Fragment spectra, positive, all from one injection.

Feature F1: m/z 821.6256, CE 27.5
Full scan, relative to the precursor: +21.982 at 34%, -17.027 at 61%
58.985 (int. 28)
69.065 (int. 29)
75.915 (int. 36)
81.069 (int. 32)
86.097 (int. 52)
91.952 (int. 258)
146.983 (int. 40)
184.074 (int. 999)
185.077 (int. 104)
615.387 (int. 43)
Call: Likely the lipid PC O-40:6 (C48H86NO7P, [M+H]+). The selected precursor is its M+1 isotope peak. (p = 0.84). Eluted at 12.3 min.

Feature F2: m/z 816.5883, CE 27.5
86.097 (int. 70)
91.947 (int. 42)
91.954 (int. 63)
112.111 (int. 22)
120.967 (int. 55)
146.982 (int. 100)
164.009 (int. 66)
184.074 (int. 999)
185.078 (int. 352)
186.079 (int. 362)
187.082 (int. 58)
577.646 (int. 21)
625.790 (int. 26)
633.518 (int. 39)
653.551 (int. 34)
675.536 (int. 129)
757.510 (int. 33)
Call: Ion formula probably C46H84NNaO7P+. This ion alone may not settle the call. (p = 0.75) The spectrum may be mixed. Eluted at 12.2 min.
Peaks: 86.097: C5H12N+; 146.982: C2H5NaO4P+; 164.009: C2H8NNaO4P+

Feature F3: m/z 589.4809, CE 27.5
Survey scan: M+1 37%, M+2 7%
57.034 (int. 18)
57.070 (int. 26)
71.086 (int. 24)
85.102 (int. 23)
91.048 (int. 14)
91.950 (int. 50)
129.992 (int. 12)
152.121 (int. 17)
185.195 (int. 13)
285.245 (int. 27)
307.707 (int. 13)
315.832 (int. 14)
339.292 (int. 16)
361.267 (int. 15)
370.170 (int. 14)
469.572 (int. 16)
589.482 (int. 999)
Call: Ion formula probably C35H66NaO5+. The call may need more than this one scan. Eluted at 12.4 min.

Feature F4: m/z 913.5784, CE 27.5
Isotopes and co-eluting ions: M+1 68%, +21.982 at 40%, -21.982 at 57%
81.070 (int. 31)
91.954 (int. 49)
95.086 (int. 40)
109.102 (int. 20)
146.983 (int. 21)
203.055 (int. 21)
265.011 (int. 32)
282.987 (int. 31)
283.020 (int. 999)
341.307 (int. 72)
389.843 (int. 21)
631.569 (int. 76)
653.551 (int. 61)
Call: A weak lead: PI 38:2, C47H87O13P, [M+Na]+. This ion alone may not settle the call. (p = 0.66). Eluted at 12.3 min.
Peaks: 95.086: C7H11+; 283.020: C6H13NaO9P+; 341.307: C21H41O3+

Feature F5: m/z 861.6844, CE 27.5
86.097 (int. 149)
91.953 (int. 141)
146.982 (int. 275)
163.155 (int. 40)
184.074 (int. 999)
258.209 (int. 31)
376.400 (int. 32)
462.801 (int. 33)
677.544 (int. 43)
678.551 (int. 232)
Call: Likely the lipid SM 46:6;O2 (C51H93N2O6P, [M+H]+). (p = 0.79) The spectrum may be mixed. Eluted at 12.3 min.
Peaks: 86.097: C5H12N+; 184.074: C5H15NO4P+

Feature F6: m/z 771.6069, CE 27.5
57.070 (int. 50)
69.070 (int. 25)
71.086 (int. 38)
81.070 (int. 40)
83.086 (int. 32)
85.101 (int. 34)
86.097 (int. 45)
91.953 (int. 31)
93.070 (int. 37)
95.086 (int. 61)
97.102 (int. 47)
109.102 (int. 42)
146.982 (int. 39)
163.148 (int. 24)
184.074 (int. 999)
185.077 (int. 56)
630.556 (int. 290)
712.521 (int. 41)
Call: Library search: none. No confident formula. By mass alone: 95.086 C7H11+, 57.070 C4H9+. The spectrum may be mixed. Eluted at 12.3 min.

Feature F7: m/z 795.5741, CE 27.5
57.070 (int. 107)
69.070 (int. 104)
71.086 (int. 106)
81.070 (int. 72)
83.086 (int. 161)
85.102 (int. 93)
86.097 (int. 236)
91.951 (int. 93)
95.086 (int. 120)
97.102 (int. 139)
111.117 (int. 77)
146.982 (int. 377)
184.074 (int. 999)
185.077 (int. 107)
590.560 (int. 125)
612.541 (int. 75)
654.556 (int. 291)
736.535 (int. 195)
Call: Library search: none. No confident formula. By mass alone: 111.117 C8H15+, 97.102 C7H13+, 95.086 C7H11+, 86.097 C5H12N+, 85.102 C6H13+, 83.086 C6H11+, 81.070 C6H9+, 71.086 C5H11+, 69.070 C5H9+, 57.070 C4H9+. The spectrum may be mixed. Eluted at 12.3 min.

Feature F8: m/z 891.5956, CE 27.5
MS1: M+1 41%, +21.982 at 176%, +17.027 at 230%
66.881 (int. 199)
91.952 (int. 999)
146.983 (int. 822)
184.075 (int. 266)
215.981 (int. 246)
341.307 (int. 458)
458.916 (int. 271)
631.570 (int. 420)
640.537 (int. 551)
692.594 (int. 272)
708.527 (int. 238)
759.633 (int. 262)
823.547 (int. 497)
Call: Ion formula probably C47H88O13P+. Eluted at 12.3 min.

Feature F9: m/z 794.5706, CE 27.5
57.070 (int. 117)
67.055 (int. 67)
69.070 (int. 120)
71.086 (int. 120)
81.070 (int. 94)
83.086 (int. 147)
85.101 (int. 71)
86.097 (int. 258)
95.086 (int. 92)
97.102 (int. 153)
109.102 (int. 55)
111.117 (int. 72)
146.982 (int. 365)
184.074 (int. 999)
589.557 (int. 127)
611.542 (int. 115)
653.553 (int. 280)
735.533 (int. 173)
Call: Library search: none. No confident formula. By mass alone: 111.117 C8H15+, 109.102 C8H13+, 97.102 C7H13+, 95.086 C7H11+, 86.097 C5H12N+, 85.101 C6H13+, 83.086 C6H11+, 81.070 C6H9+, 71.086 C5H11+, 69.070 C5H9+, 67.055 C5H7+, 57.070 C4H9+. The spectrum may be mixed. Eluted at 12.3 min.

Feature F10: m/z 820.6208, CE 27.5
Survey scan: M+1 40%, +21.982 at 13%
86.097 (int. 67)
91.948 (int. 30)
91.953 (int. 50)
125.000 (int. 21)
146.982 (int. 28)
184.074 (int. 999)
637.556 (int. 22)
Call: C48H87NO7P+; most likely C48H86NO7P as [M+H]+. No structure assigned. Likely class: Glycerophospholipids. (p = 0.90). Eluted at 12.3 min.
Peaks: 86.097: C5H12N+; 184.074: C5H15NO4P+

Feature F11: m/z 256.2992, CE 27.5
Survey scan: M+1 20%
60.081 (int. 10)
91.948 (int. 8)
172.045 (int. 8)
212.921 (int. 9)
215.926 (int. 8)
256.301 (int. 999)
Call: Ion formula probably C17H38N+. Eluted at 12.2 min.

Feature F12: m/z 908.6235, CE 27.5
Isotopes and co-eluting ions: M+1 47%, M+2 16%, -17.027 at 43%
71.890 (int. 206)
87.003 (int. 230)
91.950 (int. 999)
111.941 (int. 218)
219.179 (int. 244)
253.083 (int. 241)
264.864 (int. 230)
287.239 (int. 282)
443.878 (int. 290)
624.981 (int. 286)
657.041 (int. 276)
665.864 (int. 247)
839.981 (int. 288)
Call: Ion formula probably C47H91NO13P+. This ion alone may not settle the call. Some main peaks are unassigned, so the spectrum may be mixed. Eluted at 12.3 min.

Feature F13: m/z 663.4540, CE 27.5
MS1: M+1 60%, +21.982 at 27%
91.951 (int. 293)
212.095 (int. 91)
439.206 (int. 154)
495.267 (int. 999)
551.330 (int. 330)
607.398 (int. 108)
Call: Likely Tris(2,4-di-tert-butylphenyl)phosphate, CC(C)(C)c1ccc(OP(=O)(Oc2ccc(C(C)(C)C)cc2C(C)(C)C)Oc2ccc(C(C)(C)C)cc2C(C)(C)C)c(C(C)(C)C)c1 (C42H63O4P, [M+H]+). Likely class: Organic phosphoric acids and derivatives. (p = 0.78). Eluted at 12.2 min.
Structure candidates for C42H63O4P [M+H]+, most likely first: Tris(2,4-di-tert-butylphenyl)phosphate, CC(C)(C)c1ccc(OP(=O)(Oc2ccc(C(C)(C)C)cc2C(C)(C)C)Oc2ccc(C(C)(C)C)cc2C(C)(C)C)c(C(C)(C)C)c1 (0.78); tris(3,5-ditert-butylphenyl) phosphate, CC(C)(C)c1cc(OP(=O)(Oc2cc(C(C)(C)C)cc(C(C)(C)C)c2)Oc2cc(C(C)(C)C)cc(C(C)(C)C)c2)cc(C(C)(C)C)c1 (0.04); something else (0.18)
Peaks: 439.206: C26H32O4P+; 495.267: C30H40O4P+; 551.330: C34H48O4P+; 607.398: C38H56O4P+

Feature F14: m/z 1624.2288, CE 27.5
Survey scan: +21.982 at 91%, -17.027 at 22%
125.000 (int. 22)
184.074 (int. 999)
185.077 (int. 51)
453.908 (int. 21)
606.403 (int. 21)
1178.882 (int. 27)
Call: Likely the lipid PC 38:3 (C46H86NO8P, [2M+H]+). This ion alone may not settle the call. (p = 0.77). Eluted at 12.2 min.
Peaks: 184.074: C5H15NO4P+

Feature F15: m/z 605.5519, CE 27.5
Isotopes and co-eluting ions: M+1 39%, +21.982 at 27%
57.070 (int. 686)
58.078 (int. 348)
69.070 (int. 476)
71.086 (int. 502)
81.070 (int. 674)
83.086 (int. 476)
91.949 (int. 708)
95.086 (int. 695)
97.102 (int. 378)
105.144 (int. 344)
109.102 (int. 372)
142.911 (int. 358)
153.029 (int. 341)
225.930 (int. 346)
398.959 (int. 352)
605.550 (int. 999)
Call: Composition C39H73O4+; not identified further. Likely class: Glycerolipids. (p = 0.99). Eluted at 12.2 min.
Peaks: 57.070: C4H9+; 69.070: C5H9+; 71.086: C5H11+; 81.070: C6H9+; 83.086: C6H11+; 95.086: C7H11+; 97.102: C7H13+; 109.102: C8H13+; 605.550: C39H73O4+ precursor

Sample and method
Organism: Mus musculus
MS platform: Thermo Q Exactive Orbitrap
Medium: linoleic acid-enriched diet
Material: blood plasma
Treatment: dimethyl fumarate
Sample metadata: diet: LA; sample source: Plasma; chromatography: Reversed phase; Thermo Acclaim C30 (150 x 2.1mm,3um)
Project: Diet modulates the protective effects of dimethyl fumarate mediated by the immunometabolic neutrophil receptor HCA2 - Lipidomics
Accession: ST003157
